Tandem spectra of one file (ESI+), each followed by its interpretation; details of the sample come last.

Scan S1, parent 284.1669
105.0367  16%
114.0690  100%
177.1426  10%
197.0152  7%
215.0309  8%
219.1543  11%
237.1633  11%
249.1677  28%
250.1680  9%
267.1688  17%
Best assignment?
Tentative formulas, best first: C18H22NO2+ (score 0.70, explains 32%); C15H26NO2S+ (score 0.15, explains 38%). If right, neutral C18H21NO2, [M+H]+. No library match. Elutes at 139 s.

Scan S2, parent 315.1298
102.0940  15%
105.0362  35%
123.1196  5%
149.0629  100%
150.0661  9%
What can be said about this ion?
Tentative formulas, best first: C16H19N4OS+ (score 0.12, explains 65%). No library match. Elutes at 141 s.

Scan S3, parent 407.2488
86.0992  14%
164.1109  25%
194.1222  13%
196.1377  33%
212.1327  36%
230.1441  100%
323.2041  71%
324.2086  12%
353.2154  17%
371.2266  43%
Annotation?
Neutral losses: 2 H2O to 371.2266, 3 H2O to 353.2154. No confident formula. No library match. Elutes at 142 s.

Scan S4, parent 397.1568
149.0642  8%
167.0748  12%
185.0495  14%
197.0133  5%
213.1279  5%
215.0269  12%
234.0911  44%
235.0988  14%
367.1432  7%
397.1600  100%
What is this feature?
Neutral losses: CH2O to 367.1432. Tentative formulas, best first: C22H22FN2O4+ (score 0.19, explains 100%); C16H31O7P2+ (score 0.12, explains 100%). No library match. Elutes at 148 s.

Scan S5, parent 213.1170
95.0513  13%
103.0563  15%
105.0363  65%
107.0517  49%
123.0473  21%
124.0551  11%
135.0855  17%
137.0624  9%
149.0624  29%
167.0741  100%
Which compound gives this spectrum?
Neutral losses: C2H6O to 167.0741. No confident formula. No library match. Elutes at 149 s.

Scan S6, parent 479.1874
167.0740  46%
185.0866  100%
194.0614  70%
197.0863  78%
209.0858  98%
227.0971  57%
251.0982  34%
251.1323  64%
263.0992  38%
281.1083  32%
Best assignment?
Tentative composition C22H32NaO10+. The call may need more than this one scan. Some main peaks are unassigned, so the spectrum may be mixed. Elutes at 150 s.

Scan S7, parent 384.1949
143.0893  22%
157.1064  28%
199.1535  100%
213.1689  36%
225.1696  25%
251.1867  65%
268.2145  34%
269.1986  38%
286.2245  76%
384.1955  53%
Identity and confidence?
Tentative formulas, best first: C18H30N3O4S+ (score 0.32, explains 89%). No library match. Elutes at 163 s.

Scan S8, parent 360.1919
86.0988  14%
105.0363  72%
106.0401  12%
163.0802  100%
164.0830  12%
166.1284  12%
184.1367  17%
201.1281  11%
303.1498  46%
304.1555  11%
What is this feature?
The ion is C19H26N3O4+. This scan alone may not settle the call. Some main peaks are unassigned, so the spectrum may be mixed. Elutes at 164 s.

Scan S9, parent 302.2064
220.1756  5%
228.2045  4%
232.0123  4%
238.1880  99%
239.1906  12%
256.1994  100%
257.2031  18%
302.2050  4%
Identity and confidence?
Neutral losses: CH2O2 to 256.1994, CH2O2 + H2O to 238.1880. No confident formula. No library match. Elutes at 183 s.

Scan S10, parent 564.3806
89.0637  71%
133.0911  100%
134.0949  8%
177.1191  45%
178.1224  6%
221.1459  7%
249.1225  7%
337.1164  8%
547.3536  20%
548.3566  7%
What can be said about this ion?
Tentative composition C28H54NO10+. The call may need more than this one scan. Some main peaks are unassigned, so the spectrum may be mixed. Elutes at 199 s.

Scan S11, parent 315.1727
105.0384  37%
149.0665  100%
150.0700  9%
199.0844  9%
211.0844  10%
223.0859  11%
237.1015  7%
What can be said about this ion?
Tentative composition C18H23N2O3+. This ion alone may not settle the call. Some main peaks are unassigned, so the spectrum may be mixed. Elutes at 227 s.

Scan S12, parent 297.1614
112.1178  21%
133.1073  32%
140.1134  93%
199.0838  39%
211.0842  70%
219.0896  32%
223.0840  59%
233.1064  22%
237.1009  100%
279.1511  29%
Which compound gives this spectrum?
Tentative composition C18H21N2O2+. Some main peaks are unassigned, so the spectrum may be mixed. Elutes at 228 s.

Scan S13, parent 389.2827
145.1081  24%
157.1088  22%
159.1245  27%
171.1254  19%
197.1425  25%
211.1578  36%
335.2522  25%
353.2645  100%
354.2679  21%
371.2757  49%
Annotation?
Neutral losses: 3 H2O to 335.2522. No confident formula. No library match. Elutes at 253 s.

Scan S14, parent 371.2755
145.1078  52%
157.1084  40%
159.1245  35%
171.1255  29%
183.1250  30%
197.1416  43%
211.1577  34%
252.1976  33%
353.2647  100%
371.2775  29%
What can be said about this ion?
Neutral losses: H2O to 353.2647. No confident formula. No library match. Elutes at 254 s.

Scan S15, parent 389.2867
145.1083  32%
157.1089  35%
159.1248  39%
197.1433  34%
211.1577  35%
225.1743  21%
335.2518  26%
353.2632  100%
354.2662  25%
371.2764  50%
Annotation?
Neutral losses: H2O to 371.2764, 2 H2O to 353.2632. No confident formula. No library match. Elutes at 254 s.

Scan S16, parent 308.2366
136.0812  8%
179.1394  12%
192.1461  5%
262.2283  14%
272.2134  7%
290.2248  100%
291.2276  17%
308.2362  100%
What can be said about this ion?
Neutral losses: H2O to 290.2248. Tentative formulas, best first: C17H30N3O2+ (score 0.18, explains 33%). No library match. Elutes at 256 s.

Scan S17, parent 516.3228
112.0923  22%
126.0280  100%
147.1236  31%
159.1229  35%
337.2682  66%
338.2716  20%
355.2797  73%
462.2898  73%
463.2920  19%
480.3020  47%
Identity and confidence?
Neutral losses: 2 H2O to 480.3020, 3 H2O to 462.2898. Low-mass fragments fit 147.1236 C5H15N4O+. No confident formula. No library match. Elutes at 256 s.

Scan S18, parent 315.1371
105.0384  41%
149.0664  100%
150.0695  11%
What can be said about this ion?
Tentative composition C17H19N2O4+. This scan alone may not settle the call. Some main peaks are unassigned, so the spectrum may be mixed. Elutes at 257 s.

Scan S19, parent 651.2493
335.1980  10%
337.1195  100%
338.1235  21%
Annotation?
Tentative composition C34H36N4NaO8+. Elutes at 258 s.

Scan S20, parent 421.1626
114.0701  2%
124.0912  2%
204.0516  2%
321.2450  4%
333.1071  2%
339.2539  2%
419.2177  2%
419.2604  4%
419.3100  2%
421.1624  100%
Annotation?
Tentative composition C23H26NaO6+. This ion alone may not settle the call. Elutes at 270 s.

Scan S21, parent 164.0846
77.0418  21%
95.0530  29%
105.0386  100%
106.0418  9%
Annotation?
Tentative formulas, best first: C5H14N3OS+ (score 0.34, explains 72%). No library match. Elutes at 272 s.

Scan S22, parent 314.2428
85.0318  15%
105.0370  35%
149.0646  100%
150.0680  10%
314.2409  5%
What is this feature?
The ion is C18H33O4+. What was isolated is the M+1 isotope of that ion. Elutes at 281 s.

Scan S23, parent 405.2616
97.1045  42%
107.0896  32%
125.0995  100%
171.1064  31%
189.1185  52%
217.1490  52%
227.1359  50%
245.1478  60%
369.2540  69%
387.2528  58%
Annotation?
Tentative composition C24H37O5+. The call may need more than this one scan. Some main peaks are unassigned, so the spectrum may be mixed. Elutes at 284 s.

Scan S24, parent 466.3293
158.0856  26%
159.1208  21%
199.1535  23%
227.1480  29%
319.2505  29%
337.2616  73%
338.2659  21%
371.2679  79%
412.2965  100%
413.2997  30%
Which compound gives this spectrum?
Neutral losses: 3 H2O to 412.2965. No confident formula. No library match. Elutes at 288 s.

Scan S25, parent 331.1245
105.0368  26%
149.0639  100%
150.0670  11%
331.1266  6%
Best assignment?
Tentative formulas, best first: C16H19N4O2S+ (score 0.13, explains 83%). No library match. Elutes at 289 s.

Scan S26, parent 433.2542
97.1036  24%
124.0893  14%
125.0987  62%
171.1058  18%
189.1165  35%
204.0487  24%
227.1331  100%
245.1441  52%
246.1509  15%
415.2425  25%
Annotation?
Neutral losses: H2O to 415.2425. No confident formula. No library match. Elutes at 294 s.

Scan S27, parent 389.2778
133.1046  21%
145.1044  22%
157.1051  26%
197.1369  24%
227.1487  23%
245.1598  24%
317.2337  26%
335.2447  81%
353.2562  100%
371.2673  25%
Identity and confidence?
Neutral losses: H2O to 371.2673, 2 H2O to 353.2562, 3 H2O to 335.2447. No confident formula. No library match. Elutes at 295 s.

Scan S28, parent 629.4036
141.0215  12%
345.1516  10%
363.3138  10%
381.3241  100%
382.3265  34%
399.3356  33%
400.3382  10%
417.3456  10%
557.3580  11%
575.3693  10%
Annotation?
Tentative composition C32H57N2O10+. This ion alone may not settle the call. Elutes at 300 s.
Annotated peaks: 575.3693: C32H51N2O7+; 557.3580: C32H49N2O6+; 417.3456: C26H45N2O2+; 399.3356: C26H43N2O+

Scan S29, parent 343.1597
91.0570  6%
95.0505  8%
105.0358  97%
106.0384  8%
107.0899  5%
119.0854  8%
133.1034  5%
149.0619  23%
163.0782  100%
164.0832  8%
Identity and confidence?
Tentative composition C20H24ClN2O+. This scan alone may not settle the call. Some main peaks are unassigned, so the spectrum may be mixed. Elutes at 304 s.

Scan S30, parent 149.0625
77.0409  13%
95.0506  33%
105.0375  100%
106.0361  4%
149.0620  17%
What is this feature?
Low-mass fragments fit 95.0506 C6H7O+. Tentative formulas, best first: C6H13O2S+ (score 0.38, explains 91%). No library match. Elutes at 305 s.

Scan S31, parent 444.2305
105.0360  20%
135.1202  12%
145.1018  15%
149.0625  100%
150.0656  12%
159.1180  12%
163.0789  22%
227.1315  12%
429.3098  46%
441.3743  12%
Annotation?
Low-mass fragments fit 145.1018 C11H13+. No confident formula. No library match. Elutes at 305 s.

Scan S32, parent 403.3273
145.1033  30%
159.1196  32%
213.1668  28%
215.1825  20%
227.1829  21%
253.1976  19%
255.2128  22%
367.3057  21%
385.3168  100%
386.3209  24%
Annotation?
Neutral losses: H2O to 385.3168, 2 H2O to 367.3057. Tentative formulas, best first: C23H47O3S+ (score 0.14, explains 91%). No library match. Elutes at 308 s.

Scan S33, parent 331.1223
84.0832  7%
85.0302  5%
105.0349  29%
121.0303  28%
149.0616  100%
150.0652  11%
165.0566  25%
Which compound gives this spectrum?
Tentative formulas, best first: C16H19N4O2S+ (score 0.45, explains 85%). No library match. Elutes at 312 s.

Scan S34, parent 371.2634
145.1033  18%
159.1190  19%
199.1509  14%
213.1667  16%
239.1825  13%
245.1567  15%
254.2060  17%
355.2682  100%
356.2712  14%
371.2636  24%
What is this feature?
Tentative formulas, best first: C21H39O3S+ (score 0.24, explains 95%). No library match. Elutes at 313 s.

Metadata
Organism: Homo sapiens
Instrument: maXis
Preparation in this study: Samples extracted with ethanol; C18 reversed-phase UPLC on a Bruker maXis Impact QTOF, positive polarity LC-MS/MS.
Method: C18 RP-UPLC maXis Impact positive mode
Clinical group: healthy late preterm infant
Material: feces
